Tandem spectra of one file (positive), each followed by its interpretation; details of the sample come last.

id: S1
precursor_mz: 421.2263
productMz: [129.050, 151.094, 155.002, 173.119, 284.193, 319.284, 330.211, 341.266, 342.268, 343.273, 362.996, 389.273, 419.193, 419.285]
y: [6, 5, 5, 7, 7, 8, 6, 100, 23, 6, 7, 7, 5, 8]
[M+Na]+ of C18H38O7S; a weak lead is 2-[2-(2-dodecoxyethoxy)ethoxy]ethyl hydrogen sulfate, CCCCCCCCCCCCOCCOCCOCCOS(=O)(=O)O or something close to it. Likely class: Organic sulfuric acids and derivatives. Observed at 6.4 min.
Peak formulas, by exact mass: 151.094 = C6H15O4+ | 341.266 = C18H38NaO4+ loss of SO3
Candidates for C18H38O7S [M+Na]+, with the chance of each: 2-[2-(2-dodecoxyethoxy)ethoxy]ethyl hydrogen sulfate, CCCCCCCCCCCCOCCOCCOCCOS(=O)(=O)O 0.53 | other 0.47

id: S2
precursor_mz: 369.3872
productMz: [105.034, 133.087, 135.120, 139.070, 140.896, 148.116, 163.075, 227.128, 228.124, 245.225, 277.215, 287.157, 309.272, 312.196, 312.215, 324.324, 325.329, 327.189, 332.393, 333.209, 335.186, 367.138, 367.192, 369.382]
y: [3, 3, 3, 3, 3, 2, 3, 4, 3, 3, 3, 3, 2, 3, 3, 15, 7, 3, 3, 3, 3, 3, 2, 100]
Composition C23H49N2O+; not identified further. This scan alone may not settle the call. Observed at 6.4 min.

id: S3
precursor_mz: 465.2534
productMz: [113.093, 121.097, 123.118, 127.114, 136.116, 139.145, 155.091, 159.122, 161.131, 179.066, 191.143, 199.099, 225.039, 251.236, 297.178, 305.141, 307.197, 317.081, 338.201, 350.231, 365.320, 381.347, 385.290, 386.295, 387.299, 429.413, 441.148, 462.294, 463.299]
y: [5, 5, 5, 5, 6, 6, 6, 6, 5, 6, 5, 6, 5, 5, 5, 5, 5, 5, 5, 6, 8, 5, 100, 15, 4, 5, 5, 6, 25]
[M+Na]+ of C20H42O8S; a weak lead is CCCCCCCCCCCCOCCOCCOCCOCCOS(=O)(=O)O or something close to it. This scan alone may not settle the call. Observed at 6.4 min.
Peak formulas, by exact mass: 139.145 = C10H19+ | 191.143 = C13H19O+ | 305.141 = C12H26NaO5S+ loss of C8H16O3 | 385.290 = C20H42NaO5+ loss of SO3
Candidates for C20H42O8S [M+Na]+, with the chance of each: CCCCCCCCCCCCOCCOCCOCCOCCOS(=O)(=O)O 0.52 | other 0.48

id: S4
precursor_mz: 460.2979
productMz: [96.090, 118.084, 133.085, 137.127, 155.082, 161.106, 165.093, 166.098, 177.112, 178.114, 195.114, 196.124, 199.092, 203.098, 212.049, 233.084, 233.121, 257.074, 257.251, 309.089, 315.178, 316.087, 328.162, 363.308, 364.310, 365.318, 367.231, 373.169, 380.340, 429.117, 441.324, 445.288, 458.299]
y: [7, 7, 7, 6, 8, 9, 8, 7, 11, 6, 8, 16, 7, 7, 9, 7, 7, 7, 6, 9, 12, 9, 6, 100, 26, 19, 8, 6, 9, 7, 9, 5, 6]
Ion C20H46NO8S+, likely [M+NH4]+ of C20H42O8S; structure open. This scan alone may not settle the call. Observed at 6.4 min.
Peak formulas, by exact mass: 133.085 = C6H13O3+ | 165.093 = C7H17O2S+ | 177.112 = C8H17O4+ | 195.114 = C15H15+ | 233.084 = C10H17O4S+ | 233.121 = C11H21O3S+ | 363.308 = C20H43O5+ loss of H3NO3S | 367.231 = C17H35O8+ loss of C3H11NS
Candidates for C20H42O8S [M+NH4]+, with the chance of each: CCCCCCCCCCCCOCCOCCOCCOCCOS(=O)(=O)O 0.45 | other 0.55

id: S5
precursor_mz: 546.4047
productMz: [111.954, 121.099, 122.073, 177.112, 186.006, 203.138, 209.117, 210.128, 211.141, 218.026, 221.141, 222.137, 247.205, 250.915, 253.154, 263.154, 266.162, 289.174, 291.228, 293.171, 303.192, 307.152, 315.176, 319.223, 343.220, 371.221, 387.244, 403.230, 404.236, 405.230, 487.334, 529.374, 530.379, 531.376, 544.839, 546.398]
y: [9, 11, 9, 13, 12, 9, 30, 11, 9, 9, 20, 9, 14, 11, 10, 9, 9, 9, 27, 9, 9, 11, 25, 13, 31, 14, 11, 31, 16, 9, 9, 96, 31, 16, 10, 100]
Best ion formula, uncertain: C29H56NO8+. This scan alone may not settle the call. Observed at 6.5 min.
Peak formulas, by exact mass: 121.099 = C9H13+ | 209.117 = C12H17O3+ | 210.128 = C15H16N+ | 218.026 = C7H8NO7+ | 247.205 = C17H27O+ | 291.228 = C19H31O2+ | 293.171 = C17H25O4+ | 315.176 = C16H27O6+ | 403.230 = C20H35O8+ loss of C9H21N | 529.374 = C29H53O8+ loss of NH3 | 546.398 = C29H56NO8+ (precursor)

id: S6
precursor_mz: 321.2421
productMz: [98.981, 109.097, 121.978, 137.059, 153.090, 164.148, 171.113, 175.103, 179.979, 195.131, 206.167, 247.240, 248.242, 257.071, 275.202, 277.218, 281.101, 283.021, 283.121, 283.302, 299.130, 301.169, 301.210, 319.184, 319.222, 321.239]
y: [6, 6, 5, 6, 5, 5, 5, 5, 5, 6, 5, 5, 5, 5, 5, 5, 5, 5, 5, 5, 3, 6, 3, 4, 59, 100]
Best ion formula, uncertain: C20H33O3+. This scan alone may not settle the call. Observed at 6.5 min.

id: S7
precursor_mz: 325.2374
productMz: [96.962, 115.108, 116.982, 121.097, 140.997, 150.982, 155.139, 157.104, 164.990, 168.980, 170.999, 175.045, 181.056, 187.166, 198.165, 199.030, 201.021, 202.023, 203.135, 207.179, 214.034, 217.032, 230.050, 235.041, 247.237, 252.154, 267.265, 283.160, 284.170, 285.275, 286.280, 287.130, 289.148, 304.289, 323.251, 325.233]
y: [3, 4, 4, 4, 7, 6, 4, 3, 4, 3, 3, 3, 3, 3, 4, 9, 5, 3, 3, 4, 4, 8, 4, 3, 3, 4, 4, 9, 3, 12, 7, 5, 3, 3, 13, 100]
Best ion formula, uncertain: C17H34NaO4+. Another ion of the same compound would help confirm this. Observed at 6.5 min.

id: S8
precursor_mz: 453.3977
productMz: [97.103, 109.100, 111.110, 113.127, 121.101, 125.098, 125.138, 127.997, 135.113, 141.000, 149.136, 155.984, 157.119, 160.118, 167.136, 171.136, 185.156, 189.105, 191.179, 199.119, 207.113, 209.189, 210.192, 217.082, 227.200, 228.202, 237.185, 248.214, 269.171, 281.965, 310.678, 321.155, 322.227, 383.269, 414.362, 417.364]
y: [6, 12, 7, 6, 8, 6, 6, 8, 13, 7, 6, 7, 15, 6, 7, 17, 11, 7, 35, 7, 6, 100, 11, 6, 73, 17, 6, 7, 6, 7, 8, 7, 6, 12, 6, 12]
Best ion formula, uncertain: C28H53O4+. Likely class: Fatty Acyls. Observed at 6.5 min.
Peak formulas, by exact mass: 109.100 = C8H13+ | 121.101 = C9H13+ | 171.136 = C10H19O2+ | 191.179 = C14H23+ | 209.189 = C14H25O+ | 227.200 = C14H27O2+ | 237.185 = C15H25O2+ | 269.171 = C15H25O4+ loss of C13H28

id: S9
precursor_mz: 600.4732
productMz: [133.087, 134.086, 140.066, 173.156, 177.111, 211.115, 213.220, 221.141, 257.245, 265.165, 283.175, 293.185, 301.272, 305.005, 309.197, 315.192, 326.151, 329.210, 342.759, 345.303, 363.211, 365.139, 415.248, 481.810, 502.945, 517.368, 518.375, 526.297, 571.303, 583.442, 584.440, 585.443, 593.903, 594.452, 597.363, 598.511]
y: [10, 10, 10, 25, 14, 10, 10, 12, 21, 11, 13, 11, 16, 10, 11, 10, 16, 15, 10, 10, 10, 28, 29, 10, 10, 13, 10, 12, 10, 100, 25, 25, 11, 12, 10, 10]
Best ion formula, uncertain: C30H66NO10+. This scan alone may not settle the call. Observed at 6.6 min.
Peak formulas, by exact mass: 177.111 = C8H17O4+ | 211.115 = C8H19O6+ | 213.220 = C14H29O+ | 257.245 = C16H33O2+ | 265.165 = C12H25O6+ | 283.175 = C12H27O7+ | 301.272 = C18H37O3+ | 315.192 = C20H27O3+ | 329.210 = C21H29O3+ | 415.248 = C18H39O10+ loss of C12H27N | 583.442 = C30H63O10+ loss of NH3 | 584.440 = C29H62NO10+ loss of CH4

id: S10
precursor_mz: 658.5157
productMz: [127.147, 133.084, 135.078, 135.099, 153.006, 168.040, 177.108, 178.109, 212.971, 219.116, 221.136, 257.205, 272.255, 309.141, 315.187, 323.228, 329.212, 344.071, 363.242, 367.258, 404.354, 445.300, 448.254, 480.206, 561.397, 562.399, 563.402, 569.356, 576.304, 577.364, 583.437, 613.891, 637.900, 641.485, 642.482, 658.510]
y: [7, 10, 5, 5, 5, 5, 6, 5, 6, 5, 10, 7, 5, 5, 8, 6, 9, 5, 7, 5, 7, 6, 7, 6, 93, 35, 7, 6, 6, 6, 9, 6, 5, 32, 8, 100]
Best ion formula, uncertain: C33H72NO11+. This scan alone may not settle the call. Observed at 6.6 min.

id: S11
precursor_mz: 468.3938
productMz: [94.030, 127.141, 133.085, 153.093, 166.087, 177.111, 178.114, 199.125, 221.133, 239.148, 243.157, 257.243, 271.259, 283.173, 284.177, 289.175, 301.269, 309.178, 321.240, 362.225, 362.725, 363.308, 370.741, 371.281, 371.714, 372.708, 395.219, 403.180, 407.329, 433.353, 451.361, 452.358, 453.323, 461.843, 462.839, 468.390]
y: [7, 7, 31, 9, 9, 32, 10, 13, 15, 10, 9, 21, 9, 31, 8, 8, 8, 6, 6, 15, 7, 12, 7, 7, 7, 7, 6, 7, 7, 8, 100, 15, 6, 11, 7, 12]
Best ion formula, uncertain: C24H54NO7+. Observed at 6.7 min.
Peak formulas, by exact mass: 239.148 = C10H23O6+ | 243.157 = C13H23O4+ | 257.243 = C16H33O2+ | 283.173 = C12H27O7+ loss of C12H27N | 363.308 = C20H43O5+ loss of C4H11NO2 | 433.353 = C24H49O6+ loss of H2O + NH3 | 451.361 = C24H51O7+ loss of NH3 | 452.358 = C23H50NO7+ loss of CH4 | 468.390 = C24H54NO7+ (precursor)
Candidates for C24H50O7 [M+NH4]+, with the chance of each: Hexaethylene glycol monododecyl ether, CCCCCCCCCCCCOCCOCCOCCOCCOCCOCCO 0.48 | other 0.52

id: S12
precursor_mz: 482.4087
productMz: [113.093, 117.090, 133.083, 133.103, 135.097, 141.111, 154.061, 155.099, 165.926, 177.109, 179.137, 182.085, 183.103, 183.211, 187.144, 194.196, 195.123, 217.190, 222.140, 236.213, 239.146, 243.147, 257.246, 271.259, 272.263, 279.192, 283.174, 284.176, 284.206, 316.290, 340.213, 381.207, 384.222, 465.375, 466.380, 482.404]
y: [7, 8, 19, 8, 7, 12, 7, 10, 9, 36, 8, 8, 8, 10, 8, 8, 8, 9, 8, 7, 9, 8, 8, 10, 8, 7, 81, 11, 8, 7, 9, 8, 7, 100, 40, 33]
Best ion formula, uncertain: C25H56NO7+. Another ion of the same compound would help confirm this. Observed at 6.8 min.
Peak formulas, by exact mass: 117.090 = C6H13O2+ | 177.109 = C8H17O4+ | 183.211 = C13H27+ | 195.123 = C8H19O5+ | 239.146 = C10H23O6+ | 257.246 = C16H33O2+ | 283.174 = C12H27O7+ loss of C13H29N | 465.375 = C25H53O7+ loss of NH3 | 482.404 = C25H56NO7+ (precursor)

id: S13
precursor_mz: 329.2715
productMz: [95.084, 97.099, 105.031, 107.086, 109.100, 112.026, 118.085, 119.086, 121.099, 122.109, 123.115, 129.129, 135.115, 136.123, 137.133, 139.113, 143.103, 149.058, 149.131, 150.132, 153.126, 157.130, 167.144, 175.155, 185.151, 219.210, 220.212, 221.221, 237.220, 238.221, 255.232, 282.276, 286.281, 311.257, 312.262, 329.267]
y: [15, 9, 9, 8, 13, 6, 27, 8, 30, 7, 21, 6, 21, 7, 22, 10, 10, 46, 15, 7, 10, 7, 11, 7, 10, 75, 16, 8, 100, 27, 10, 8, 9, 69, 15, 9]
Tentatively the lipid MG 16:1 (C19H36O4, [M+H]+). This scan alone may not settle the call. Observed at 6.8 min.
Peak formulas, by exact mass: 95.084 = C7H11+ | 97.099 = C7H13+ | 107.086 = C8H11+ | 109.100 = C8H13+ | 121.099 = C9H13+ | 123.115 = C9H15+ | 129.129 = C8H17O+ | 135.115 = C10H15+ loss of C9H22O4 | 137.133 = C10H17+ loss of C9H20O4 | 139.113 = C9H15O+ loss of C10H22O3 | 149.131 = C11H17+ loss of C8H20O4 | 153.126 = C10H17O+ loss of C9H20O3 | 167.144 = C11H19O+ loss of C8H18O3 | 185.151 = C11H21O2+ loss of C8H16O2 | 219.210 = C16H27+ loss of C3H10O4 | 237.220 = C16H29O+ loss of C3H8O3 | 255.232 = C16H31O2+ loss of C3H6O2 | 311.257 = C19H35O3+ loss of H2O | 329.267 = C19H37O4+ (precursor)

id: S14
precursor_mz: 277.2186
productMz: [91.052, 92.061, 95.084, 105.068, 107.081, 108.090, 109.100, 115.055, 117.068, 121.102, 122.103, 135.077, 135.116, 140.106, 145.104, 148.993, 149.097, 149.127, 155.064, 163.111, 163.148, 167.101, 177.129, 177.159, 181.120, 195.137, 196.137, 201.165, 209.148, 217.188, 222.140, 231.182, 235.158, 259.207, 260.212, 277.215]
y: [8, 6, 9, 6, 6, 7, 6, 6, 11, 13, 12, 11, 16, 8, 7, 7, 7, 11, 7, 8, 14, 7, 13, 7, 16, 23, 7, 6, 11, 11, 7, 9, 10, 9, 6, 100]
Best ion formula, uncertain: C18H29O2+. Observed at 6.8 min.

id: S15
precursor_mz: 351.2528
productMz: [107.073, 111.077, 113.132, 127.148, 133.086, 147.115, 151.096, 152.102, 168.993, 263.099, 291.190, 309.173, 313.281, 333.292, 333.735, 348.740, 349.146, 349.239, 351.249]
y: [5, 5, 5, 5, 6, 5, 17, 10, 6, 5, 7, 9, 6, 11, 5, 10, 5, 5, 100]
Best ion formula, uncertain: C19H36NaO4+. Another ion of the same compound would help confirm this. Observed at 6.8 min.

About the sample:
Organism: Homo sapiens
Mass spectrometer: maXis
Material: skin swab
Dataset: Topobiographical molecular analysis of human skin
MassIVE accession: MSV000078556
